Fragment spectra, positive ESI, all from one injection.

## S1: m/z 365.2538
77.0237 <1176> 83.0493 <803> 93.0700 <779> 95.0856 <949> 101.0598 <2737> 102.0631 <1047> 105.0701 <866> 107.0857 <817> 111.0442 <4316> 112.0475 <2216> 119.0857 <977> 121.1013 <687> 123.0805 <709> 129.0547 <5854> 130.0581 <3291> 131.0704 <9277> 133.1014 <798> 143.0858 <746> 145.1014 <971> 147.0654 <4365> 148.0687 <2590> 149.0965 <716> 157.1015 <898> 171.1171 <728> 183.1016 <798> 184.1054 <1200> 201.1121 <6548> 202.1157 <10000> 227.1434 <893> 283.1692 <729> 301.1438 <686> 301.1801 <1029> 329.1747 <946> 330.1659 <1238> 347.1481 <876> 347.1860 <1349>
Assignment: Fragments with one fitting formula: 157.1015 C12H13+, 149.0965 C10H13O+, 147.0654 C6H11O4+, 145.1014 C11H13+, 143.0858 C11H11+, 133.1014 C10H13+, 131.0704 C6H11O3+, 129.0547 C6H9O3+, 123.0805 C8H11O+, 121.1013 C9H13+, 119.0857 C9H11+, 111.0442 C6H7O2+, 107.0857 C8H11+, 105.0701 C8H9+, 101.0598 C5H9O2+, 95.0856 C7H11+, 93.0700 C7H9+, 83.0493 C5H7O+, 77.0237 C2H5O3+. RT = 400 s

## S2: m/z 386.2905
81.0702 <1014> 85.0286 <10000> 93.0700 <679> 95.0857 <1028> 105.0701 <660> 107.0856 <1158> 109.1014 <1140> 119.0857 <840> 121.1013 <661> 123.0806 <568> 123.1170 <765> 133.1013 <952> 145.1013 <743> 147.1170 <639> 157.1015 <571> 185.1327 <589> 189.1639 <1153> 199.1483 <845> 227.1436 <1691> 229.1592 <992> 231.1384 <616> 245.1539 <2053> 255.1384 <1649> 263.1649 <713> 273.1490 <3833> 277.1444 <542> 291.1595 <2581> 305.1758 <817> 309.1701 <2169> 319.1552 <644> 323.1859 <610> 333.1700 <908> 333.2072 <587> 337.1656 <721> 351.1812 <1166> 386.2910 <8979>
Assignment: Ion formula probably C21H40NO5+. RT = 445 s.
Peaks: m/z 386.2910 precursor; m/z 199.1483 C15H19+; m/z 189.1639 C14H21+; m/z 185.1327 C14H17+; m/z 157.1015 C12H13+; m/z 147.1170 C11H15+; m/z 145.1013 C11H13+; m/z 133.1013 C10H13+; m/z 123.1170 C9H15+; m/z 123.0806 C8H11O+; m/z 121.1013 C9H13+; m/z 119.0857 C9H11+; m/z 109.1014 C8H13+; m/z 107.0856 C8H11+; m/z 105.0701 C8H9+; m/z 95.0857 C7H11+; m/z 93.0700 C7H9+; m/z 85.0286 C4H5O2+; m/z 81.0702 C6H9+

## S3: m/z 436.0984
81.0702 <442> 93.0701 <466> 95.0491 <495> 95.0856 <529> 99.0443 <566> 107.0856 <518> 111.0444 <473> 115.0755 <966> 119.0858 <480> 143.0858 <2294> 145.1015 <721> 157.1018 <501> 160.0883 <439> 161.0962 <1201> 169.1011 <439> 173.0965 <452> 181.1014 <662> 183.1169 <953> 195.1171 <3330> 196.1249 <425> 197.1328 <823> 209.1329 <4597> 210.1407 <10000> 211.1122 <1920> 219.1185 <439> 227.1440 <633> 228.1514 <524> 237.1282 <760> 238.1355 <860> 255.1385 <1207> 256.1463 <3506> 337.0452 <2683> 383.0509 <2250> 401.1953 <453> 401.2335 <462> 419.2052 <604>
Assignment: Fragments with one fitting formula: 157.1018 C12H13+, 145.1015 C11H13+, 143.0858 C11H11+, 115.0755 C6H11O2+, 107.0856 C8H11+, 99.0443 C5H7O2+, 95.0856 C7H11+. Candidate ion formulas, none certain: C21H23ClNO5S+ 0.21. RT = 508 s

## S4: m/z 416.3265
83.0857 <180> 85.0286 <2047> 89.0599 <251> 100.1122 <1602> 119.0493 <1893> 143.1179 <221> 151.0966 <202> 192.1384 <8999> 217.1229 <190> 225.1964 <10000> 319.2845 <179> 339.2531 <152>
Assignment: Fragments with one fitting formula: 100.1122 C6H14N+, 85.0286 C4H5O2+. Candidate ion formulas, none certain: C25H42N3O2+ 0.16. RT = 516 s

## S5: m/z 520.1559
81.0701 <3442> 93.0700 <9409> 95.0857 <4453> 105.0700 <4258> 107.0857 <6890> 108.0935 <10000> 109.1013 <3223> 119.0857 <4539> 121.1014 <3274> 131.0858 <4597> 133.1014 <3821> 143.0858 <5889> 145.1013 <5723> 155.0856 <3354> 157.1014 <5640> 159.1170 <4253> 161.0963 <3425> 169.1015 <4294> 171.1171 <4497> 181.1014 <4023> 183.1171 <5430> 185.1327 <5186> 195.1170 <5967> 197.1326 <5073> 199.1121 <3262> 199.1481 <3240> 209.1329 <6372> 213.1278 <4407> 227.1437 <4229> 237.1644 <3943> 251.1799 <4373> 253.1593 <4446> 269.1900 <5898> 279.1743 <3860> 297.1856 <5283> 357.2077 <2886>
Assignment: Fragments with one fitting formula: 171.1171 C13H15+, 169.1015 C13H13+, 159.1170 C12H15+, 157.1014 C12H13+, 155.0856 C12H11+, 145.1013 C11H13+, 143.0858 C11H11+, 133.1014 C10H13+, 131.0858 C10H11+, 121.1014 C9H13+, 119.0857 C9H11+, 109.1013 C8H13+, 107.0857 C8H11+, 105.0700 C8H9+, 95.0857 C7H11+, 93.0700 C7H9+, 81.0701 C6H9+. RT = 556 s

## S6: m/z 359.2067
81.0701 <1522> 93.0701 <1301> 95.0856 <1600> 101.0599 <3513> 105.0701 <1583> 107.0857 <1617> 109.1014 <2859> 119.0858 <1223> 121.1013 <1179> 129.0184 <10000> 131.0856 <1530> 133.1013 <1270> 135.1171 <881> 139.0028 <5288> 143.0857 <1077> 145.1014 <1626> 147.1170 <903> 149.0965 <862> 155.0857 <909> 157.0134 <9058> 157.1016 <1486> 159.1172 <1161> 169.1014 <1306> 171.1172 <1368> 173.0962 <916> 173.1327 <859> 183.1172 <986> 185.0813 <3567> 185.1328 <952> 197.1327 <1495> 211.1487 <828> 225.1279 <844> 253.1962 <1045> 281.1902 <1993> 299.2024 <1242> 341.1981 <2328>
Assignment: Likely formula C18H30O7 ([M+H]+, ion C18H31O7+). RT = 590 s.
Peaks: m/z 225.1279 C16H17O+; m/z 211.1487 C16H19+; m/z 197.1327 C15H17+; m/z 185.1328 C14H17+; m/z 185.0813 C9H13O4+; m/z 183.1172 C14H15+; m/z 173.1327 C13H17+; m/z 173.0962 C12H13O+; m/z 171.1172 C13H15+; m/z 169.1014 C13H13+; m/z 159.1172 C12H15+; m/z 157.1016 C12H13+; m/z 157.0134 C6H5O5+; m/z 155.0857 C12H11+; m/z 149.0965 C10H13O+; m/z 147.1170 C11H15+; m/z 145.1014 C11H13+; m/z 143.0857 C11H11+; m/z 135.1171 C10H15+; m/z 133.1013 C10H13+; m/z 131.0856 C10H11+; m/z 129.0184 C5H5O4+; m/z 121.1013 C9H13+; m/z 119.0858 C9H11+; m/z 109.1014 C8H13+; m/z 107.0857 C8H11+; m/z 105.0701 C8H9+; m/z 101.0599 C5H9O2+; m/z 95.0856 C7H11+; m/z 93.0701 C7H9+; m/z 81.0701 C6H9+

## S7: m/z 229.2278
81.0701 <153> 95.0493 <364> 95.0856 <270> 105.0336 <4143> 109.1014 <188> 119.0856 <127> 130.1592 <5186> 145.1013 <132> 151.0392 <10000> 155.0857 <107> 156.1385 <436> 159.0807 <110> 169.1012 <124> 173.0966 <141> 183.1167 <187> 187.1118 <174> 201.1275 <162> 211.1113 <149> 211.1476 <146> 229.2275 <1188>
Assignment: Likely formula C13H28N2O ([M+H]+, ion C13H29N2O+). RT = 602 s

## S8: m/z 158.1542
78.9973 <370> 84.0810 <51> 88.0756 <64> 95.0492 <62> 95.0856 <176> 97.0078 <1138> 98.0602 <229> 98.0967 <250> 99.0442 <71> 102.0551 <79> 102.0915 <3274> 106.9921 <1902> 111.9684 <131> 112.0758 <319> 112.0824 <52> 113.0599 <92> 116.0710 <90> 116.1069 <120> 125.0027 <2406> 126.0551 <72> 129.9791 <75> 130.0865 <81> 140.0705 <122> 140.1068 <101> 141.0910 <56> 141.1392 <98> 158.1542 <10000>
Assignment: Likely formula C9H19NO ([M+H]+, ion C9H20NO+). RT = 889 s

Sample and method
Source given for the study: environmental samples
Acquired on: Q Exactive
Study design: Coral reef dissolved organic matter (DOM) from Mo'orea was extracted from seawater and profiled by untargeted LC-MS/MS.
Method: Q Exactive LC-MS/MS, PPL extract
Setting: coral reef, Mo'orea
Material: seawater DOM (PPL extract)
Dataset: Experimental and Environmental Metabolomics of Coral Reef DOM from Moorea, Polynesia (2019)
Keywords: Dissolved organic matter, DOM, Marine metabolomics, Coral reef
